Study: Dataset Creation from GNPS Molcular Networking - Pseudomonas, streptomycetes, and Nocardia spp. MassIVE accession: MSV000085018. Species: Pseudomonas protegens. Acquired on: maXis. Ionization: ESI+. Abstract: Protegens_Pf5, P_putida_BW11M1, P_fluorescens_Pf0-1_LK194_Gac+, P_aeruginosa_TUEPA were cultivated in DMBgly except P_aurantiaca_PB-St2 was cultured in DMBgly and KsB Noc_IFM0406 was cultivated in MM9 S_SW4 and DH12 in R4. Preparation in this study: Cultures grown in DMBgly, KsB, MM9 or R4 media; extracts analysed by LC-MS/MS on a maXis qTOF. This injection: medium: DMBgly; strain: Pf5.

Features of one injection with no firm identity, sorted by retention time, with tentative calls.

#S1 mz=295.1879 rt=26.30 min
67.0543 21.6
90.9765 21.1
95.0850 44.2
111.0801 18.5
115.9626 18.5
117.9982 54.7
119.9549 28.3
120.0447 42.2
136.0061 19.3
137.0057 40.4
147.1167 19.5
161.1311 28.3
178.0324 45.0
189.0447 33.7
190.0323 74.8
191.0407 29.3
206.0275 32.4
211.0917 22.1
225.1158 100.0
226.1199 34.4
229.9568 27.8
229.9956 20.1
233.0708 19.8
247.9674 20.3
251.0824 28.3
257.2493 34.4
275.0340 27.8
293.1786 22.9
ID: Fragments with one fitting formula: 95.0850 C7H11+, 67.0543 C5H7+.

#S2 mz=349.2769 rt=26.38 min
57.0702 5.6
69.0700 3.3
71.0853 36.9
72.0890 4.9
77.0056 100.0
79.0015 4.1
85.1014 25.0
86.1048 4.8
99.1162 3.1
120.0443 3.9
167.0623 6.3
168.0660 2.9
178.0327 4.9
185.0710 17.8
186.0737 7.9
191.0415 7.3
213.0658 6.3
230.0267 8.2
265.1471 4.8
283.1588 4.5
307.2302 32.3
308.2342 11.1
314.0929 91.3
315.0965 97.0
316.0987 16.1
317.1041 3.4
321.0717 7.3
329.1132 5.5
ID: Neutral losses: C3H6 to 307.2302. Fragments with one fitting formula: 85.1014 C6H13+, 71.0853 C5H11+, 57.0702 C4H9+.

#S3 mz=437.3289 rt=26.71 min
71.0856 5.6 C5H11+
77.0057 13.0 C2H5OS+
85.1011 4.4 C6H13+
89.0598 13.1
121.0321 8.6 C4H9O2S+
133.0857 2.7
190.0327 8.6
217.1626 38.9 C12H25OS+
218.1659 5.1
245.1942 12.9 C14H29OS+
246.1978 2.2
263.2047 7.8 C14H31O2S+
289.2202 100.0 C16H33O2S+
290.2236 17.9
291.2182 5.5 C15H31O5+
307.2311 21.2 C16H35O3S+
308.2344 5.0
309.0700 3.4
333.2463 8.1 C18H37O3S+
351.2567 18.9 C18H39O4S+ (loss of C5H10O)
352.2605 3.3
395.2833 54.7 C20H43O5S+ (loss of C3H6)
396.2863 12.7
397.2826 3.0
ID: Best ion formula, uncertain: C23H49O5S+. Another ion of the same compound would help confirm this.

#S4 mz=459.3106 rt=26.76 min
111.0417 3.0
154.0962 2.5
197.1152 3.8
213.1099 3.2
241.1415 34.0 C11H22NaO4+
242.1450 3.3
290.1165 27.5
291.1243 100.0 C11H24NaO5S+
292.1279 13.4
293.1217 5.3
459.3123 36.1 C23H48NaO5S+ precursor
ID: C23H48NaO5S+; most likely C23H48O5S as [M+Na]+. No structure assigned.
Structure candidates for C23H48O5S [M+Na]+, most likely first: CCCCCCCCCCCCS(=O)CCOCCOCCOCCOCCC (in silico) (16%) | other (84%)

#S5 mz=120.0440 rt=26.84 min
65.0386 79.8 C5H5+ (loss of C2HNO)
66.0328 2.3
66.0417 5.9
72.0817 6.3
79.0547 2.3
92.0496 100.0 C6H6N+ (loss of CO)
93.0533 7.1
120.0445 13.3 C7H6NO+ precursor
ID: [M+H-H2O]+ of C7H7NO2; probably 2-Aminobenzoic acid, Nc1ccccc1C(=O)O or a near isomer.
Structure candidates for C7H7NO2 [M+H-H2O]+, most likely first: 2-Aminobenzoic acid, Nc1ccccc1C(=O)O (24%) | other (76%)

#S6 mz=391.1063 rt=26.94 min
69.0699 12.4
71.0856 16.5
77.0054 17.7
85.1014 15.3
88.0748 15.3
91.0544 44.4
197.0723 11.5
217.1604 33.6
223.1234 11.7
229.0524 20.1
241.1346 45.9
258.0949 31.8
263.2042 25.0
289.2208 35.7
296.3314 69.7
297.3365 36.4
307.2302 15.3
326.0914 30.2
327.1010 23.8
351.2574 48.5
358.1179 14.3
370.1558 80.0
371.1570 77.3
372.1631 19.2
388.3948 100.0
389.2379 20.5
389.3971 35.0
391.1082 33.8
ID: Composition C21H21NaO4P+; not identified further. Another ion of the same compound would help confirm this. Some main peaks are unassigned, so the spectrum may be mixed.

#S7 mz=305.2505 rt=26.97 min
57.0699 11.4 C4H9+
58.9951 4.5 C2H3S+
71.0855 60.8 C5H11+
72.0891 5.9
77.0056 100.0 C2H5OS+
79.0010 6.4
85.1014 34.5 C6H13+
86.1044 3.7
95.0165 3.3
99.1177 3.4
113.1321 2.3
120.0457 2.4
256.1692 3.2
263.2050 12.9 C14H31O2S+ (loss of C3H6)
264.2082 3.3
ID: C17H37O2S+; most likely C17H36O2S as [M+H]+. No structure assigned.
Structure candidates for C17H36O2S [M+H]+, most likely first: CCCCCCCCCCCCS(=O)CCOC(C)C (in silico) (16%) | other (84%)

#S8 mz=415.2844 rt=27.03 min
140.0811 3.9
197.1153 13.0 C9H18NaO3+
246.0901 27.9
247.0978 100.0 C9H20NaO4S+
248.1010 11.3
249.0944 4.5
415.2859 32.8 C21H44NaO4S+ precursor
ID: Best ion formula, uncertain: C21H44NaO4S+.
